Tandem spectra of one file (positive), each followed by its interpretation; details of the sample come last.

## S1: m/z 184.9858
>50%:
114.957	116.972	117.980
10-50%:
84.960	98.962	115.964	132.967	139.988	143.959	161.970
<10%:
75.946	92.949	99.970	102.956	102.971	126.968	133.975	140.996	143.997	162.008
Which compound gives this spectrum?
Likely inorganic or metal-containing ion. Eluted at 4.9 min.

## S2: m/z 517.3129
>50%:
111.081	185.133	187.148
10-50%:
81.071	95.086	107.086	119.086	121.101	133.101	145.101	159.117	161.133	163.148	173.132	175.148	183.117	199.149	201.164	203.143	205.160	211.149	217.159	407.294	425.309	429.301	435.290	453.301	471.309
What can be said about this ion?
Losses from the precursor: CH2O2 to 471.309. By mass alone: 163.148 C12H19+, 161.133 C12H17+, 159.117 C12H15+, 145.101 C11H13+, 133.101 C10H13+, 121.101 C9H13+, 119.086 C9H11+, 111.081 C7H11O+, 107.086 C8H11+, 95.086 C7H11+, 81.071 C6H9+. Eluted at 4.9 min.

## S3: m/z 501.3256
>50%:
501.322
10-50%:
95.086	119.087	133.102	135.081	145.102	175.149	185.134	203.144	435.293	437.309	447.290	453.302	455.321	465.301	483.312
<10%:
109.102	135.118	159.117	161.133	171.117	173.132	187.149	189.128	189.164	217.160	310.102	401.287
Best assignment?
Losses from the precursor: CH2O2 to 455.321, CH2O2 + H2O to 437.309. By mass alone: 171.117 C13H15+, 161.133 C12H17+, 159.117 C12H15+, 145.102 C11H13+, 135.118 C10H15+, 135.081 C9H11O+, 133.102 C10H13+, 119.087 C9H11+, 109.102 C8H13+, 95.086 C7H11+. Eluted at 4.9 min.

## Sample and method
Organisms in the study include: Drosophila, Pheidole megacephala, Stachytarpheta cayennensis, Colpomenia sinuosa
Mass spectrometer: Q Exactive
Extract: methanol-water (7:3)
Method: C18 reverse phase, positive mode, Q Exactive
Latitude and longitude as deposited: 21.63 N, 158.04 W
Study: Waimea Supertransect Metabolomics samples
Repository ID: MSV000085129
